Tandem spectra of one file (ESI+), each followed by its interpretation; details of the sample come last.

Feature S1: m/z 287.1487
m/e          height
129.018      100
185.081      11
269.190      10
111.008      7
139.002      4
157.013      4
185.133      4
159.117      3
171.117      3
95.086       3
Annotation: Likely formula C14H22O6 ([M+H]+, ion C14H23O6+). Retention 10.7 min.
Peak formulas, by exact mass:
111.008: C5H3O3+
129.018: C5H5O4+
185.081: C9H13O4+

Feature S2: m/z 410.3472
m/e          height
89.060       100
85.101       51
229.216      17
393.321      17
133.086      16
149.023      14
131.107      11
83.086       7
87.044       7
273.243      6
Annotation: Tentatively 2-[2-[2-[2-(2-undecoxyethoxy)ethoxy]ethoxy]ethoxy]ethanol, CCCCCCCCCCCOCCOCCOCCOCCOCCO or a related isomer (C21H44O6, [M+NH4]+). Likely class: Organooxygen compounds. Retention 10.7 min.
Peak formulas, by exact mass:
83.086: C6H11+
85.101: C6H13+
87.044: C4H7O2+
131.107: C7H15O2+
393.321: C21H45O6+ (loss of NH3)

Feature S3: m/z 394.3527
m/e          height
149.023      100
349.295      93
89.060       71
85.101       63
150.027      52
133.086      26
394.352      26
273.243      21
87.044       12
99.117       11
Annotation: Likely formula C21H44O5 ([M+NH4]+, ion C21H48NO5+). This scan alone may not settle the call. Retention 10.7 min.
Peak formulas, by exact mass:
85.101: C6H13+
87.044: C4H7O2+
99.117: C7H15+
349.295: C19H41O5+ (loss of C2H7N)
394.352: precursor

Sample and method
Source given for the study: environmental samples
MS platform: Q Exactive
Study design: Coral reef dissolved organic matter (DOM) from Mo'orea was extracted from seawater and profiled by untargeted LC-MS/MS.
Method: Q Exactive LC-MS/MS, PPL extract
Setting: coral reef, Mo'orea
Material: seawater DOM (PPL extract)
Data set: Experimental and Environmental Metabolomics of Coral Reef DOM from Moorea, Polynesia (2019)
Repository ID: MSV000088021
